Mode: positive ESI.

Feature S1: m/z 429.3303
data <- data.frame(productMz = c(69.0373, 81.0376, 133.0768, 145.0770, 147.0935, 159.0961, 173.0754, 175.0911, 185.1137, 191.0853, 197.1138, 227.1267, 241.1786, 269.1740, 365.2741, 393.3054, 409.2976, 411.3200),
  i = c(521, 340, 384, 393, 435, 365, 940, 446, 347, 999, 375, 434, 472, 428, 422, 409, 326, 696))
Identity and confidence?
Neutral losses: H2O to 411.3200. Retention 6.1 min.

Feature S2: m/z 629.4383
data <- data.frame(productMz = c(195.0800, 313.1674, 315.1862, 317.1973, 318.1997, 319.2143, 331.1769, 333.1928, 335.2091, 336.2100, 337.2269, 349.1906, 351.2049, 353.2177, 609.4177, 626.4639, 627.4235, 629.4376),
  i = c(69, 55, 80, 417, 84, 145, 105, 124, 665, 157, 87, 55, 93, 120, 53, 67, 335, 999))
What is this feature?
Candidate ion formulas, none certain: C33H61N2O9+ (score 0.81, explains 82%). If right, neutral C33H60N2O9, [M+H]+. If C33H61N2O9+: assigned ions: 353.2177 C16H33O8+, 337.2269 C22H29N2O+, 331.1769 C16H27O7+, 317.1973 C16H29O6+, 315.1862 C22H23N2+, 195.0800 C14H11O+. Retention 6.2 min.

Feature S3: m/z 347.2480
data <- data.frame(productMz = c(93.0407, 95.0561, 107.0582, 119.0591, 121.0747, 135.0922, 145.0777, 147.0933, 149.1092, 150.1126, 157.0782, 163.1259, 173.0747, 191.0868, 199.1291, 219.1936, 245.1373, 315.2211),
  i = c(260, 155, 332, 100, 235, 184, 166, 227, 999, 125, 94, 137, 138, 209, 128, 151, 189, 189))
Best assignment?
Neutral losses: CH4O to 315.2211. Retention 6.3 min.

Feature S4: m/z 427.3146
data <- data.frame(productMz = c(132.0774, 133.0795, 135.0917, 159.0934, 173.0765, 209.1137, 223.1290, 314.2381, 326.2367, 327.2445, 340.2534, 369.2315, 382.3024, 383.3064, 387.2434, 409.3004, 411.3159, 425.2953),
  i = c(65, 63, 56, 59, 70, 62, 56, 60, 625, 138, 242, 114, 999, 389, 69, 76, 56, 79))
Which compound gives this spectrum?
Fragments with one fitting formula: 135.0917 C8H11N2+. Retention 6.3 min.

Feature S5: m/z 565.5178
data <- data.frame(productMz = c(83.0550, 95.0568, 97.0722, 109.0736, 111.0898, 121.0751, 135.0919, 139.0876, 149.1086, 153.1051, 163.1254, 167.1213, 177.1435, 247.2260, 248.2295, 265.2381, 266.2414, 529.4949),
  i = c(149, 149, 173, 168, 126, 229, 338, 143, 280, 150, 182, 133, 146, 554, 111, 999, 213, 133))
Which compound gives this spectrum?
Neutral losses: 2 H2O to 529.4949. Fragments with one fitting formula: 135.0919 C8H11N2+, 121.0751 C7H9N2+. Retention 6.3 min.

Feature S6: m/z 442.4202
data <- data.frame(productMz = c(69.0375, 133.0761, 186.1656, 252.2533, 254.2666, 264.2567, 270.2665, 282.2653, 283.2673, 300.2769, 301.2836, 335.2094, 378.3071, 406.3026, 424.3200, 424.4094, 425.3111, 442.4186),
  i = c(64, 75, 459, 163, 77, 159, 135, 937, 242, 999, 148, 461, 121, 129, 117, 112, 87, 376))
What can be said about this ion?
Neutral losses: H2O to 424.4094. Fragments with one fitting formula: 133.0761 C8H9N2+. Retention 6.4 min.

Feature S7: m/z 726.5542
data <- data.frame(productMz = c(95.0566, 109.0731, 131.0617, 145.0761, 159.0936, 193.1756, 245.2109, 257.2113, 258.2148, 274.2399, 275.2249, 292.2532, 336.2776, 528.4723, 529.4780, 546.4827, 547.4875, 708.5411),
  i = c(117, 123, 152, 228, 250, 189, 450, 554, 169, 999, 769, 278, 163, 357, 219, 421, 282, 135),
  annotation = c(NA, NA, NA, NA, NA, NA, "C14H29O3+", "C15H29O3+", NA, NA, "C18H29NO+•", NA, NA, NA, "C39H61+", NA, "C39H63O+", "C41H74NO8+ (loss of H2O)"))
Identity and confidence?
Ion formula probably C41H76NO9+. A better scan would help confirm this. (p = 0.75). Retention 6.4 min.

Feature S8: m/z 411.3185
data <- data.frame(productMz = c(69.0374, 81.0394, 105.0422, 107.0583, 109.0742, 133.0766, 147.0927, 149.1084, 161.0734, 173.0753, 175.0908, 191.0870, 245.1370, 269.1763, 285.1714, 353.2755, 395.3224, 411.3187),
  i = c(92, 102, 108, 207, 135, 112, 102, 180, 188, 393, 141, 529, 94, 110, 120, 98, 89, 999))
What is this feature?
No confident match or formula. Retention 6.5 min.

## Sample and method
Source: Clitopilus prunulus
Instrument: impact HD
Study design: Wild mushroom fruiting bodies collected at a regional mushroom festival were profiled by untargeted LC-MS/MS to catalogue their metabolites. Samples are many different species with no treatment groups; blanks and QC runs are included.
Extract: methanol
Material: mushroom fruiting body tissue
Setting: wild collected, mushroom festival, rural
Dataset: Mount Pisgah Mushrooms 2019 Samples
Accession: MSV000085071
